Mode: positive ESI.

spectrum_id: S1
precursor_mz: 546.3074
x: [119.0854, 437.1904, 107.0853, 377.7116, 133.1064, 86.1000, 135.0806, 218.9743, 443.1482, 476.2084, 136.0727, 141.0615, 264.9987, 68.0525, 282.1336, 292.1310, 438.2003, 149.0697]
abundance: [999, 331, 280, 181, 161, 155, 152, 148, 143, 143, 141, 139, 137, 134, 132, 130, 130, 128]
Fragments with one fitting formula: 119.0854 C9H11+, 107.0853 C8H11+. Retention 371 s.

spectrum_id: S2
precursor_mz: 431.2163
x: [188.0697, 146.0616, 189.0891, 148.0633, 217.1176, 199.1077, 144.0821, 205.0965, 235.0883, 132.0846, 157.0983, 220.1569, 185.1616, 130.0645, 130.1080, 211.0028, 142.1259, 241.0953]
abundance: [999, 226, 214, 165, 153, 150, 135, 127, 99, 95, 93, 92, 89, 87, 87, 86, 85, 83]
Fragments with one fitting formula: 130.0645 C9H8N+. Retention 139 s.

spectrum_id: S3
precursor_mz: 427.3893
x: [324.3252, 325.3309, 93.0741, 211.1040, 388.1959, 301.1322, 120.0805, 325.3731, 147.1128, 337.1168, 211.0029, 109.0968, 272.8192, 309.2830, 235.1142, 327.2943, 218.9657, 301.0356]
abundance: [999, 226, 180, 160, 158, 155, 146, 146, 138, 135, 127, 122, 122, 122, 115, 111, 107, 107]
Tentative composition C25H51N2O3+. Retention 446 s.

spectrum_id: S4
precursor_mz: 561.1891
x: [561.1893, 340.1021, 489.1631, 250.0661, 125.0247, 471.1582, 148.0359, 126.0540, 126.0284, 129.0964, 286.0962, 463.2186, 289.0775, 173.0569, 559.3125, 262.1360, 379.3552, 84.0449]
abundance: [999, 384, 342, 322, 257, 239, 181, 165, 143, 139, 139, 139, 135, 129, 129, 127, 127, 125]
[M+Na]+ of C21H34N2O14; a weak lead is (DAG)(NAM)-None, CC(=O)NC1C(OC2C(CO)OC(O)C(NC(C)=O)C2OC(C)C(=O)O)OC(COC(C)=O)C(O)C1O or something close to it. This ion alone may not settle the call. Retention 116 s.
Peak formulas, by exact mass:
m/z 561.1893 C21H34N2NaO14+ (precursor)
m/z 340.1021 C15H18NO8+
m/z 173.0569 C9H10NaO2+
m/z 148.0359 C6H7NNaO2+
m/z 126.0540 C6H8NO2+
m/z 84.0449 C4H6NO+

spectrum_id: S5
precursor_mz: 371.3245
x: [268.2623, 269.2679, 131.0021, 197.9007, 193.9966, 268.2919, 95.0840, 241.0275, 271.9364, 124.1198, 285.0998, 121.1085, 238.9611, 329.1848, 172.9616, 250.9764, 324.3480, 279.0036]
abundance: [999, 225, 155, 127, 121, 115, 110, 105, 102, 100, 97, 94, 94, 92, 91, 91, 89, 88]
Tentative composition C21H43N2O3+. Retention 364 s.
Peak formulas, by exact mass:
m/z 268.2623 C17H34NO+
m/z 95.0840 C7H11+

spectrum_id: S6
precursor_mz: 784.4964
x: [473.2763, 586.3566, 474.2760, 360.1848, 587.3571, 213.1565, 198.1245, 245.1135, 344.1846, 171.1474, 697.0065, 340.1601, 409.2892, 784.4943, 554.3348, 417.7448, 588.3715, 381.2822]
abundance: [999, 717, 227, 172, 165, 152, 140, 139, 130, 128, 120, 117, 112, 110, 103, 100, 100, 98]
Ion C41H66N7O8+, likely [M+H]+ of C41H65N7O8; structure open. This scan alone may not settle the call. Retention 282 s.
Peak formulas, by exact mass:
m/z 784.4943 C41H66N7O8+ (precursor)
m/z 554.3348 C30H44N5O5+
m/z 340.1601 C14H22N5O5+

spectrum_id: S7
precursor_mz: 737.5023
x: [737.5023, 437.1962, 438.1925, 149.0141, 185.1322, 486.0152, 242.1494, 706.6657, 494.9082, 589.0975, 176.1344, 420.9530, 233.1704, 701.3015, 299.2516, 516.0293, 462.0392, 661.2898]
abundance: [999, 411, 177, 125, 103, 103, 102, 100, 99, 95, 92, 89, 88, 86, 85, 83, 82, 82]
Unassigned. Retention 372 s.

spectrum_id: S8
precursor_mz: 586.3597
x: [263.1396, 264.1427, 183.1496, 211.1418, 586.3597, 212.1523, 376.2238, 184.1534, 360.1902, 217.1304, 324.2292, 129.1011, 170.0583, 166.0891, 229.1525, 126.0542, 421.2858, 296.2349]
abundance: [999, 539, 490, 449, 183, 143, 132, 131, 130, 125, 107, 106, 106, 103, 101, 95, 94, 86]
Tentative composition C31H48N5O6+. Retention 266 s.
Candidates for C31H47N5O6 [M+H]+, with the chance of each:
CC(C)CC(N)C(=O)N1CCCC1C(=O)NC(CC(C)C)C(=O)N1CCCC1C(=O)NC(Cc1ccccc1)C(=O)O: 9%
CCC(C)C(NC(=O)C1CCCN1C(=O)C(N)CC(C)C)C(=O)N1CCCC1C(=O)NC(Cc1ccccc1)C(=O)O (in silico): 5%
other: 86%
Peak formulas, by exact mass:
m/z 586.3597 C31H48N5O6+ (precursor)
m/z 421.2858 C27H37N2O2+
m/z 360.1902 C19H26N3O4+
m/z 296.2349 C21H30N+
m/z 263.1396 C14H19N2O3+
m/z 183.1496 C10H19N2O+
m/z 129.1011 C6H13N2O+
m/z 126.0542 C6H8NO2+

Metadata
Organism listed for the study: Homo sapiens
Acquired on: maXis
Preparation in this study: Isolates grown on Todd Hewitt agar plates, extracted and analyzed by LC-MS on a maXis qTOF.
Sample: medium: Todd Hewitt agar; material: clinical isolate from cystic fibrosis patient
Data set: CF Strains Todd Hewitt Agar
